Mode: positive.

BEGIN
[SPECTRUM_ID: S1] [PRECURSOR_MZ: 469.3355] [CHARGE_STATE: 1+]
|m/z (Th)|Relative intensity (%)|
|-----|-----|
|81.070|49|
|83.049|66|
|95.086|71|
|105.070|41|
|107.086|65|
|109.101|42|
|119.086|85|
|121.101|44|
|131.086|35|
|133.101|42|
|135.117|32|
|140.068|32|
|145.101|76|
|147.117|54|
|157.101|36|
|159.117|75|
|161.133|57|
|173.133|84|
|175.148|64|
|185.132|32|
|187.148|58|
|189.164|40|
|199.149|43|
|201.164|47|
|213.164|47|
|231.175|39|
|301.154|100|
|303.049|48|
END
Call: Fragments with one fitting formula: 173.133 C13H17+, 159.117 C12H15+, 145.101 C11H13+, 119.086 C9H11+, 95.086 C7H11+. RT 220 s.

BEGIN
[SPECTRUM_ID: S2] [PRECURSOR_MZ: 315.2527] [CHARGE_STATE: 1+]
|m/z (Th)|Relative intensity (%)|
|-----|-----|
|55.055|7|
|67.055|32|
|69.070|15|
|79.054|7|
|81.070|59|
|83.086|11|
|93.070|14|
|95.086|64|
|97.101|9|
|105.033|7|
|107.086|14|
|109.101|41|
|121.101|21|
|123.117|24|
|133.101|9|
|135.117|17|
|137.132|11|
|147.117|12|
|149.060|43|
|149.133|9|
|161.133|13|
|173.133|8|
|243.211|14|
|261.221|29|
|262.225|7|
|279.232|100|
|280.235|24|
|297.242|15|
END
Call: Precursor loses H2O to 297.242, 2 H2O to 279.232, 3 H2O to 261.221. Tentatively the lipid FA 18:1;O2 (C18H34O4, [M+H]+). RT 225 s.

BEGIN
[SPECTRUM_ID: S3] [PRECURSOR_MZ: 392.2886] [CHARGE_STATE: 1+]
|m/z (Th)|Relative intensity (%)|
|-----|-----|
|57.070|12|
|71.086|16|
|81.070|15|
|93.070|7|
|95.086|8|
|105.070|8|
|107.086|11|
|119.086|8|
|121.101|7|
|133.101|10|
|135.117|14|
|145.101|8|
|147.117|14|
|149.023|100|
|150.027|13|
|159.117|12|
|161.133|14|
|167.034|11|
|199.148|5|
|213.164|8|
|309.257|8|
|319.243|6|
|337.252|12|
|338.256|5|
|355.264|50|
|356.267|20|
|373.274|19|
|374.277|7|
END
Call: Ion C24H39O4+, likely [M+H]+ of C24H38O4; structure open. What was isolated is the M+1 isotope of that ion. RT 227 s.

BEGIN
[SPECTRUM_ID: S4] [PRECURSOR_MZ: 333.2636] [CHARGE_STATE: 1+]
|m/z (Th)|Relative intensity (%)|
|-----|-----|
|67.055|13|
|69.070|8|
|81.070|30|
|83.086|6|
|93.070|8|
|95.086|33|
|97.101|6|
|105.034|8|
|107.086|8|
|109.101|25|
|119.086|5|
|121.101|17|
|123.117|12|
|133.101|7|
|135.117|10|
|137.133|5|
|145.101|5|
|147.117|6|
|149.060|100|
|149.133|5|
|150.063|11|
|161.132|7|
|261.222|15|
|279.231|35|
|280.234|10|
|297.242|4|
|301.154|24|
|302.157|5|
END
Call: Precursor loses 3 H2O to 279.231. Ion formula C18H37O5+; adduct and structure open. Likely class: Fatty Acyls. RT 228 s.

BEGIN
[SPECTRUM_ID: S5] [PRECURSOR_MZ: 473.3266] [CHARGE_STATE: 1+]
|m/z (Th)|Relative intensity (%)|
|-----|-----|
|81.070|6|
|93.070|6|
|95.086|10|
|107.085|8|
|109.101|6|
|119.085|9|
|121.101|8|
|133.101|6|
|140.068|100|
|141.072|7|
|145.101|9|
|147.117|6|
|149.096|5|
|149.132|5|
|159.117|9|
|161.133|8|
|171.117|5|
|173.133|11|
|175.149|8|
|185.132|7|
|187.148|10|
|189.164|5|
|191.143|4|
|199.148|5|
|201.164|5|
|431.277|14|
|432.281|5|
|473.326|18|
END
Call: Best ion formula, uncertain: C29H45O5+. Some main peaks are unassigned, so the spectrum may be mixed. RT 238 s.

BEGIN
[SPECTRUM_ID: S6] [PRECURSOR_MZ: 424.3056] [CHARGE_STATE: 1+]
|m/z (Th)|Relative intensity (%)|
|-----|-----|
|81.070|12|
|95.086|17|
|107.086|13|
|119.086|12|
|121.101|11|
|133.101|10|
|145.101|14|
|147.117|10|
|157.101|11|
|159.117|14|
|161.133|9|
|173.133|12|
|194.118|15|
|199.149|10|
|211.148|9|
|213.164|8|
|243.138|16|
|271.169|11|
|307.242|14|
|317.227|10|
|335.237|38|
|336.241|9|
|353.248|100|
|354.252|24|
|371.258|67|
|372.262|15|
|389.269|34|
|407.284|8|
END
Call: Precursor loses H2O + NH3 to 389.269. [M+NH4]+ of C24H38O5; probably CC(CCC(=O)O)C1CCC2C3C(=O)C(O)C4CC(O)CCC4(C)C3CCC12C or a near isomer. Likely class: Steroids and steroid derivatives. RT 241 s.
Possible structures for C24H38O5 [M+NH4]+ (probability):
- CC(CCC(=O)O)C1CCC2C3C(=O)C(O)C4CC(O)CCC4(C)C3CCC12C 14%
- other 86%

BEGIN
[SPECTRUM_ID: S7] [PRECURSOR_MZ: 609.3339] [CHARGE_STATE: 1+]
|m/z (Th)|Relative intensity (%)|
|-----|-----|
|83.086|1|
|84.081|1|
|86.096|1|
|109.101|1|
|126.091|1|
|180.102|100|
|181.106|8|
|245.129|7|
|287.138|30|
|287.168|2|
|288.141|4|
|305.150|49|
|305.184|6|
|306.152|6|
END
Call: Best ion formula, uncertain: C33H45N4O7+. Likely class: Tetrapyrroles and derivatives. RT 242 s.

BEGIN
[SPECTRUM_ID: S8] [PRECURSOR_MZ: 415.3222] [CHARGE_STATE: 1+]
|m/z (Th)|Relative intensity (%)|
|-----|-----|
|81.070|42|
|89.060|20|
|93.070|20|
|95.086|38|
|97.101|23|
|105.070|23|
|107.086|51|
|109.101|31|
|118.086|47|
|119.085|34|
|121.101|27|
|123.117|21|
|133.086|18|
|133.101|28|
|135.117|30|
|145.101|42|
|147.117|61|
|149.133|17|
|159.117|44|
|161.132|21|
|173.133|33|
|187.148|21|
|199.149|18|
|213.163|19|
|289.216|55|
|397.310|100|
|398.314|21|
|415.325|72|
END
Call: Precursor loses H2O to 397.310. Ion formula C27H43O3+; adduct and structure open. This scan alone may not settle the call. RT 246 s.

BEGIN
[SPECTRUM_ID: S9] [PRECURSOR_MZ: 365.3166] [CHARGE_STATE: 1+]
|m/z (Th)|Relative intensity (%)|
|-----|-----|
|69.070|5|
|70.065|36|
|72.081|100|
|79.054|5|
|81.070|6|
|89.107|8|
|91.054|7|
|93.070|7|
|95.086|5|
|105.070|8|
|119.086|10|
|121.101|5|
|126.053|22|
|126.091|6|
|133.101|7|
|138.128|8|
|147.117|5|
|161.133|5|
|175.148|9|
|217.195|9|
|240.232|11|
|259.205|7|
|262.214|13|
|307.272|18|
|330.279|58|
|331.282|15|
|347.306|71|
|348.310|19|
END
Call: Precursor loses H2O to 347.306, H2O + NH3 to 330.279. Tentatively the lipid FA 18:3;O amide of putrescine (C22H40N2O2, [M+H]+). RT 256 s.

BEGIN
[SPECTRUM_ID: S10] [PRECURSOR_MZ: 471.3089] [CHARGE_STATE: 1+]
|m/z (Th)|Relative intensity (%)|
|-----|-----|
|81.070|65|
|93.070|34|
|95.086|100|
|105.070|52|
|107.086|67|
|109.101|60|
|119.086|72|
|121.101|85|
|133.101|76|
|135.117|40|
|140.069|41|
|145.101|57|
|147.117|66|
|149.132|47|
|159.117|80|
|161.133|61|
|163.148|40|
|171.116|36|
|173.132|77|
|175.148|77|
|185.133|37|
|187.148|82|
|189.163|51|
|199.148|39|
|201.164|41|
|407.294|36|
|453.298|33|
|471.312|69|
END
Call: Precursor loses H2O to 453.298, CH2O2 + H2O to 407.294. Ion formula C29H43O5+; adduct and structure open. This scan alone may not settle the call. RT 260 s.

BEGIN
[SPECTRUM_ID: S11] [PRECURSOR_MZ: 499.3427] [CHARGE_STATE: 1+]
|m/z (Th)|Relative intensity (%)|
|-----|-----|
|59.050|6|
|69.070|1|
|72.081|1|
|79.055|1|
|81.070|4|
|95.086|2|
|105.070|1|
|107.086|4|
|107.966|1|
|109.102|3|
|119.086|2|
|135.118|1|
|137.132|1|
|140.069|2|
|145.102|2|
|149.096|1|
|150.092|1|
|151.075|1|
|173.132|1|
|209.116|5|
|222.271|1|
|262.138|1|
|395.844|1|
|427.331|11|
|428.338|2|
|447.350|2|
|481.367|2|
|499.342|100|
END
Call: Best ion formula, uncertain: C31H47O5+. This scan alone may not settle the call. RT 268 s.

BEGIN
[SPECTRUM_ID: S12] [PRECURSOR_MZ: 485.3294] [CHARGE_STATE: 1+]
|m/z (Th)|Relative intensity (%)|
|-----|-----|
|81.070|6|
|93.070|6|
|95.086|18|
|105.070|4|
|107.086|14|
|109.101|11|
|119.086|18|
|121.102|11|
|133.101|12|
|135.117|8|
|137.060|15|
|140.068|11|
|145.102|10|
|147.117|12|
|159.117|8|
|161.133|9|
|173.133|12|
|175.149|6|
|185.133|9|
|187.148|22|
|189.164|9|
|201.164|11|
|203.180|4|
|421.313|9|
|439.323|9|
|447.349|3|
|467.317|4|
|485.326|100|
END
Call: Precursor loses CH2O2 to 439.323, CH2O2 + H2O to 421.313. Best ion formula, uncertain: C30H45O5+. This scan alone may not settle the call. RT 279 s.

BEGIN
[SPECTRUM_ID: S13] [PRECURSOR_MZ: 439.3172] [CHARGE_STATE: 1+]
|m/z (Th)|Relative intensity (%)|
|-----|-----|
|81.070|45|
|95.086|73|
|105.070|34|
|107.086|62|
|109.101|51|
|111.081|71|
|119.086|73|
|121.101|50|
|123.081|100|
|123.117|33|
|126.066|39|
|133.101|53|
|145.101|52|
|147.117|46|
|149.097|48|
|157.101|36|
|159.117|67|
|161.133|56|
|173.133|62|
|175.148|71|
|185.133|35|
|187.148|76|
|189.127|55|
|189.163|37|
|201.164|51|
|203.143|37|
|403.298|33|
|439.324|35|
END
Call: Precursor loses 2 H2O to 403.298. Best ion formula, uncertain: C29H43O3+. RT 279 s.

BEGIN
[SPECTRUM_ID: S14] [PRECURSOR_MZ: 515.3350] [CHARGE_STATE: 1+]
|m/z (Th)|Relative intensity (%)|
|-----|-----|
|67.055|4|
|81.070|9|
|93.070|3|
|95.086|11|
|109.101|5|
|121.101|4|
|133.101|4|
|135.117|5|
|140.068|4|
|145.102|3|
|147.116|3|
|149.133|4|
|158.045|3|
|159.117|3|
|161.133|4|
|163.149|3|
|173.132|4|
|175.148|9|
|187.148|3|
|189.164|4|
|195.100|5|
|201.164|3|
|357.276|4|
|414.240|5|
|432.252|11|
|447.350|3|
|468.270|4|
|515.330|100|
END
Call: Fragments with one fitting formula: 161.133 C12H17+, 135.117 C10H15+, 109.101 C8H13+, 95.086 C7H11+, 81.070 C6H9+. RT 280 s.

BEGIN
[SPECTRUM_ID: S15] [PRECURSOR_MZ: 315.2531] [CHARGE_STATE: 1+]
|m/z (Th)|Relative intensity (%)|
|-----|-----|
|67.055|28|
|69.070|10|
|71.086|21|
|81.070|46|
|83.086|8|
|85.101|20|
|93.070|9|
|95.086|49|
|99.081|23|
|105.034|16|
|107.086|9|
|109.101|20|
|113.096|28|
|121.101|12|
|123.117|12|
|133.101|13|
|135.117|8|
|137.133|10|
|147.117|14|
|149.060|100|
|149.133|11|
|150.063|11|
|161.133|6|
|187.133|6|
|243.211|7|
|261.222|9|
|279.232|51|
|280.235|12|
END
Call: Precursor loses 2 H2O to 279.232. Ion C18H35O4+, likely [M+H]+ of C18H34O4; structure open. Likely class: Fatty Acyls. RT 291 s.

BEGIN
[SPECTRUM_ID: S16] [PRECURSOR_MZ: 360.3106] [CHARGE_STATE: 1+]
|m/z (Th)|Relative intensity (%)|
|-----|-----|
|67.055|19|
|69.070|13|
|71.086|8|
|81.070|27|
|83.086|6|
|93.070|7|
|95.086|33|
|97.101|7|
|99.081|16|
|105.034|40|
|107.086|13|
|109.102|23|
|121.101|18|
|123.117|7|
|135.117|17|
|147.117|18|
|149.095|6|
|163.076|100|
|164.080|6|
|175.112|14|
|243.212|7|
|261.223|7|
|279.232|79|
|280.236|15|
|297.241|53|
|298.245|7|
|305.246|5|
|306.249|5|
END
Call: Ion C20H42NO4+, likely [M+NH4]+ of C20H38O4; structure open. RT 291 s.

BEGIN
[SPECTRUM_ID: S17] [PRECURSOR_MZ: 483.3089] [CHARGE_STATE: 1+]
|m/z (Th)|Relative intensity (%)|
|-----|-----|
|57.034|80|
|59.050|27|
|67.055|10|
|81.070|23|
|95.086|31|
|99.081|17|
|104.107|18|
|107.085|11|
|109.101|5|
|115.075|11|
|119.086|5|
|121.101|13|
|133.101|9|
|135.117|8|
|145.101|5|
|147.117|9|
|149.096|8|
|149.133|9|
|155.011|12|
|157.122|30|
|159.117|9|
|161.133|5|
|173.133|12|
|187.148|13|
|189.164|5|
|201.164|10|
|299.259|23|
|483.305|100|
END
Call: Fragments with one fitting formula: 104.107 C5H14NO+, 95.086 C7H11+, 81.070 C6H9+, 59.050 C3H7O+, 57.034 C3H5O+. Commonly read as 104.107 (choline), though other structures fit. RT 295 s.

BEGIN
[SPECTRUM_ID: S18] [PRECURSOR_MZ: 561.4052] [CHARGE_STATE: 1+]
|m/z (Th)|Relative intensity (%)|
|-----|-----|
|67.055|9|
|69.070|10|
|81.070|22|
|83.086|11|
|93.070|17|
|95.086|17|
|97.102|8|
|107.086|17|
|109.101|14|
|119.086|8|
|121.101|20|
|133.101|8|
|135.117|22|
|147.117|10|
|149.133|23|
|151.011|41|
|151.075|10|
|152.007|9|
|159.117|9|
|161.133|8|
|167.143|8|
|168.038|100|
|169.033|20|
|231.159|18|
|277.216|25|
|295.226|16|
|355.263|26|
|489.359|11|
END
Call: Fragments with one fitting formula: 149.133 C11H17+, 135.117 C10H15+, 121.101 C9H13+, 95.086 C7H11+, 81.070 C6H9+. RT 297 s.

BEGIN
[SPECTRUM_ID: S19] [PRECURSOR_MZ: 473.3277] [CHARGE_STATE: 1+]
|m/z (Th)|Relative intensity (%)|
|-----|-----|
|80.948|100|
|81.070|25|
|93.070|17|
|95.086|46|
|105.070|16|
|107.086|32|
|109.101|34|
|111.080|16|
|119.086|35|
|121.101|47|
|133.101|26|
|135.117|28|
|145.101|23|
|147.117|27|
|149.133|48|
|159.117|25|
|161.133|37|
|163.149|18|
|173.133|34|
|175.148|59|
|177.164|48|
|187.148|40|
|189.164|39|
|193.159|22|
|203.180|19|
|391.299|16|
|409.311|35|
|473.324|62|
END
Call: Precursor loses CH2O2 + H2O to 409.311. Best ion formula, uncertain: C29H45O5+. RT 299 s.

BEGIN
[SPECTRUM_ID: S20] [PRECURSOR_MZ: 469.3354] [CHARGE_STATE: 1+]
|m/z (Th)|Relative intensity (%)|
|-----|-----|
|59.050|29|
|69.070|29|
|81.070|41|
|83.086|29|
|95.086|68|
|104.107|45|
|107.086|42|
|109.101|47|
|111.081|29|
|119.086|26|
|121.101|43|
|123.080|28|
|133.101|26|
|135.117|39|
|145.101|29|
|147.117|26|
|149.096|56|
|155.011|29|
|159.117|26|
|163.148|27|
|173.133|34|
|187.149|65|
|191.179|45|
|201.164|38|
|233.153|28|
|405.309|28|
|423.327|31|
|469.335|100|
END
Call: Fragments with one fitting formula: 121.101 C9H13+, 109.101 C8H13+, 107.086 C8H11+, 104.107 C5H14NO+, 95.086 C7H11+. Commonly read as 104.107 (choline), though other structures fit. RT 307 s.

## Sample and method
Species: Mus musculus
Acquired on: QExactive
Material: feces
Time: 1 week
Strain: DBA/2J
Data set: Mouse Paroxetine administration
Tags: fecal metabolome, paroxetine, mouse
